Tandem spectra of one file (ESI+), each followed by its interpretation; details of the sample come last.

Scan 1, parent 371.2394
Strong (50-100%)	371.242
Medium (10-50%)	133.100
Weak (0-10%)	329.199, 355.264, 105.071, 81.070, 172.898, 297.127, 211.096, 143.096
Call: Low-mass fragments fit 81.070 C6H9+. No formula scored well. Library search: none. Eluted at 5.9 min.

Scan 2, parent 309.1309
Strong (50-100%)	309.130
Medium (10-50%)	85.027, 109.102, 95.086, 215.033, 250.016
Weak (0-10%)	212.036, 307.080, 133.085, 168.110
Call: Low-mass fragments fit 95.086 C7H11+. No formula scored well. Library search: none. Eluted at 4.8 min.

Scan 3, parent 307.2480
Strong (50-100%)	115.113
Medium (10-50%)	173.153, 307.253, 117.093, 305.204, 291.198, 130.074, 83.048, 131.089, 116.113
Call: Best ion formula, uncertain: C16H35O5+. A better scan would help confirm this. Much of the strong signal is not assigned to this ion. Eluted at 6.3 min.

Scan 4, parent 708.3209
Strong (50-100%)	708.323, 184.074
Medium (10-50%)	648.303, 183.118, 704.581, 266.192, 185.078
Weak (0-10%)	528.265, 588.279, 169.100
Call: No formula scored well. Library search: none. Eluted at 7.3 min.

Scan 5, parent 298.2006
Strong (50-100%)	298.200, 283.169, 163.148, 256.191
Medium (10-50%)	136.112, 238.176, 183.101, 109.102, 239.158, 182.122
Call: The ion is C16H28NO4+. A better scan would help confirm this. Eluted at 5.9 min.

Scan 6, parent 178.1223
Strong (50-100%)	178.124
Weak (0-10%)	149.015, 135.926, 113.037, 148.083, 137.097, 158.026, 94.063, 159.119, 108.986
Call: Best ion formula, uncertain: C11H16NO+. A better scan would help confirm this. Eluted at 5.6 min.

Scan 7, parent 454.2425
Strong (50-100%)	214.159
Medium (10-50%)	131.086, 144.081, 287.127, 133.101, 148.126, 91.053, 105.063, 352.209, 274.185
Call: Low-mass fragments fit 144.081 C10H10N+, 133.101 C10H13+, 131.086 C10H11+. No formula scored well. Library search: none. Eluted at 6.6 min.

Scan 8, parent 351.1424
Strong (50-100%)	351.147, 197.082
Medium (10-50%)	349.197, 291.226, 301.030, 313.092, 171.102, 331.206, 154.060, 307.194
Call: Low-mass fragments fit 171.102 C9H15O3+. No formula scored well. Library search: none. Eluted at 4.8 min.

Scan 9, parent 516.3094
Strong (50-100%)	184.076 [C12H10NO+], 516.308 [C26H47NO7P+ (precursor)]
Medium (10-50%)	104.108, 214.159 [C15H20N+], 119.085 [C9H11+], 215.165 [C12H23O3+]
Weak (0-10%)	131.088, 184.027, 203.024, 274.191
Call: Likely the lipid LPC 18:4 (C26H46NO7P, [M+H]+). Estimated probability 0.74. Eluted at 6.9 min.

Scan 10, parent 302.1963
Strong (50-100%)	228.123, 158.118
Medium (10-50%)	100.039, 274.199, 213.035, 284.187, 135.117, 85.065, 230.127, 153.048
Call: The ion is C15H28NO5+. Eluted at 6.5 min.

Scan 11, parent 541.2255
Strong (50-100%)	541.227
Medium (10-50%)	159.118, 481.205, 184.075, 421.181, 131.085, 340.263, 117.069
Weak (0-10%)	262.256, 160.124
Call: Losses from the precursor: C2H4O2 to 481.205. Low-mass fragments fit 117.069 C9H9+. No formula scored well. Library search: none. Eluted at 6.3 min.

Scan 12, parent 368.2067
Strong (50-100%)	188.143 [C13H18N+ (C6H12O6 lost)]
Medium (10-50%)	105.068, 220.135, 306.229
Weak (0-10%)	189.142, 133.102, 210.148, 161.135, 166.162, 121.061
Call: Best ion formula, uncertain: C19H30NO6+. Estimated probability 0.80. Eluted at 6.3 min.

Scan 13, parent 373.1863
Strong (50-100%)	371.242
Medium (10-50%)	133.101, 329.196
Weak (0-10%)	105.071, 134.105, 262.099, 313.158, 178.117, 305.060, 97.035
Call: Losses from the precursor: CO2 to 329.196. Low-mass fragments fit 133.101 C10H13+. No formula scored well. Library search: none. Eluted at 5.9 min.

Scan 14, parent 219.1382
Strong (50-100%)	159.118 [C12H15+ (C2H4O2 lost)]
Medium (10-50%)	177.090 [C11H13O2+ (C3H6 lost)], 219.139 [C14H19O2+ (precursor)], 121.066, 160.121, 117.070 [C9H9+ (C5H10O2 lost)], 191.108 [C12H15O2+ (C2H4 lost)]
Weak (0-10%)	178.097, 122.068, 131.087
Call: Best ion formula, uncertain: C14H19O2+. This ion alone may not settle the call. Estimated probability 0.82. Eluted at 5.4 min.

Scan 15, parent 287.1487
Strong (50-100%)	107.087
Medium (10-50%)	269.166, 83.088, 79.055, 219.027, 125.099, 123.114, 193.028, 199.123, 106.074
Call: Best ion formula, uncertain: C14H23O6+. May be an in-source fragment. Much of the strong signal is not assigned to this ion. Eluted at 5.4 min.

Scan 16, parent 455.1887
Strong (50-100%)	455.191 [C20H32NaO10+ (precursor)]
Medium (10-50%)	133.102 [C10H13+], 395.166
Weak (0-10%)	105.070 [C8H9+], 396.170, 151.112 [C10H15O+], 336.150, 134.103, 245.071, 119.086 [C9H11+]
Call: Best ion formula, uncertain: C20H32NaO10+. Estimated probability 0.57. Eluted at 5.9 min.

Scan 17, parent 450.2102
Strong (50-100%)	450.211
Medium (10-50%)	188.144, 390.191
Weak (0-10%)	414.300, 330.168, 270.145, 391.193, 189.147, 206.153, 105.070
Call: Low-mass fragments fit 105.070 C8H9+. No formula scored well. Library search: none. Eluted at 6.3 min.

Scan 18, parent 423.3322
Strong (50-100%)	173.155 [C10H21O2+], 115.111 [C7H15O+], 423.327 [C22H47O7+ (precursor)], 85.029 [C4H5O2+]
Medium (10-50%)	117.089, 81.068, 251.193, 95.085 [C7H11+], 231.205
Weak (0-10%)	116.110
Call: Best ion formula, uncertain: C22H47O7+. Estimated probability 0.56. Eluted at 7.5 min.
Ranked candidates for C22H46O7 [M+H]+: CCCCOCC(C)OCC(C)OCC(C)OCC(C)OCC(C)OCC(C)O (39%) | CCCCOC(C)COC(C)COC(C)COC(C)COC(C)COC(C)CO (6%) | CC(C)COC(C)COC(C)COC(C)COC(C)COC(C)COC(C)CO (5%) | something else (50%)

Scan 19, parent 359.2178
Strong (50-100%)	162.128 [C11H16N+ (C6H15NO6 lost)], 282.172
Medium (10-50%)	135.117 [C10H15+], 222.148 [C13H20NO2+ (C4H11NO4 lost)], 106.066 [C7H8N+], 163.127
Weak (0-10%)	104.109, 240.170, 120.081 [C8H10N+], 357.305
Call: Best ion formula, uncertain: C17H31N2O6+. Estimated probability 0.79. Eluted at 5.8 min.

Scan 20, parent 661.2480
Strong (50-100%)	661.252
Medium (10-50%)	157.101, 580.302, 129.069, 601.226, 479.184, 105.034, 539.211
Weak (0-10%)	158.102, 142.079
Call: Losses from the precursor: C2H4O2 to 601.226. Low-mass fragments fit 157.101 C12H13+. No formula scored well. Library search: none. Eluted at 7.4 min.

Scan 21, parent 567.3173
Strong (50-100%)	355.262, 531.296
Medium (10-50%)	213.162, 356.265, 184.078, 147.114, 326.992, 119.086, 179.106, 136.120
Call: Best ion formula, uncertain: C30H47O10+. A better scan would help confirm this. Much of the strong signal is not assigned to this ion. Eluted at 5.5 min.

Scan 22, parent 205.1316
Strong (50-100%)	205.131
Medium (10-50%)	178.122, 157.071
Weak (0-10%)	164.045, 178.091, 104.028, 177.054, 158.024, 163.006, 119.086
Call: Best ion formula, uncertain: C10H18N2NaO+. This ion alone may not settle the call. Eluted at 6.1 min.

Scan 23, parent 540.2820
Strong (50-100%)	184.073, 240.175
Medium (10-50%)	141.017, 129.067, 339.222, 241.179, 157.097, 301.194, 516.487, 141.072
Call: Low-mass fragments fit 157.097 C7H13N2O2+. No formula scored well. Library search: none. Eluted at 7.0 min.

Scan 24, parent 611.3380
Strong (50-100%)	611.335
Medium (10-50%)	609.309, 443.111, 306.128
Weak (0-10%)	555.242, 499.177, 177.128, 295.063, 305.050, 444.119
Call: No formula scored well. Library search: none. Eluted at 7.4 min.

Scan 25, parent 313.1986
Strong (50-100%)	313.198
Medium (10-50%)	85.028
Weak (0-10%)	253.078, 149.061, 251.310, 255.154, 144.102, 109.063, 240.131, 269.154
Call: Low-mass fragments fit 85.028 C4H5O2+. No formula scored well. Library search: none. Eluted at 5.2 min.

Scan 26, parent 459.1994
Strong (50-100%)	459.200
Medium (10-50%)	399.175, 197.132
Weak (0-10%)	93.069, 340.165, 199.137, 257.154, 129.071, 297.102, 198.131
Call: Best ion formula, uncertain: C23H32NaO8+. A better scan would help confirm this. Eluted at 7.4 min.

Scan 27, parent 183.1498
Strong (50-100%)	156.139 [C9H18NO+ (HCN lost)]
Medium (10-50%)	183.149 [C10H19N2O+ (precursor)]
Weak (0-10%)	141.956, 84.960, 161.009, 145.078, 160.978, 137.099, 118.963, 157.143
Call: Likely formula C10H18N2O ([M+H]+, ion C10H19N2O+). A better scan would help confirm this. Estimated probability 0.85. Eluted at 7.4 min.

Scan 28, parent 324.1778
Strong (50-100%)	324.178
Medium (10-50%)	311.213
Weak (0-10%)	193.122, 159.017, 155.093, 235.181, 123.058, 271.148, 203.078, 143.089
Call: The ion is C15H27NNaO5+. This ion alone may not settle the call. Eluted at 6.5 min.

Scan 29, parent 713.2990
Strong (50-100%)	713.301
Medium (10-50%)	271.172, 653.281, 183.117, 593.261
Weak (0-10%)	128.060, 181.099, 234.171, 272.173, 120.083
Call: No formula scored well. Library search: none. Eluted at 7.0 min.

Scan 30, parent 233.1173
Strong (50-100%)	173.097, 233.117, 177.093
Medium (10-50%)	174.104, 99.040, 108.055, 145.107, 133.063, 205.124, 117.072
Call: The ion is C14H17O3+. A better scan would help confirm this. Eluted at 5.5 min.

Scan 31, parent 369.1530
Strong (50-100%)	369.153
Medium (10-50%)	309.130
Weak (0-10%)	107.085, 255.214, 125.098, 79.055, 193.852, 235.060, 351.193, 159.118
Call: Best ion formula, uncertain: C16H26NaO8+. A better scan would help confirm this. Eluted at 5.4 min.

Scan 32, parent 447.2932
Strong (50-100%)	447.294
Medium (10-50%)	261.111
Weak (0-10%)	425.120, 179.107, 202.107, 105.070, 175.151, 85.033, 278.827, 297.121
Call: Low-mass fragments fit 105.070 C8H9+. No formula scored well. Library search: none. Eluted at 5.1 min.

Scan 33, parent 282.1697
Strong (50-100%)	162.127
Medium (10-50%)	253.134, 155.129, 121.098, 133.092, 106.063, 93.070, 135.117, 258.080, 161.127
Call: The ion is C15H24NO4+. A better scan would help confirm this. Eluted at 5.9 min.

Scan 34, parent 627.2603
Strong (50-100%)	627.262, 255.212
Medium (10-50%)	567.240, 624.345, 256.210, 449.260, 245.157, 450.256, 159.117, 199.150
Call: Losses from the precursor: C2H4O2 to 567.240. Low-mass fragments fit 159.117 C12H15+. No formula scored well. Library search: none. Eluted at 6.8 min.

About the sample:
Species: Homo sapiens
MS platform: maXis 4G
Preparation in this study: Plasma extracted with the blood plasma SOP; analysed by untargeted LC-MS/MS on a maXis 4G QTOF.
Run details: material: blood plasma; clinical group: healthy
Project: Nobel twin study blood plasma
Accession: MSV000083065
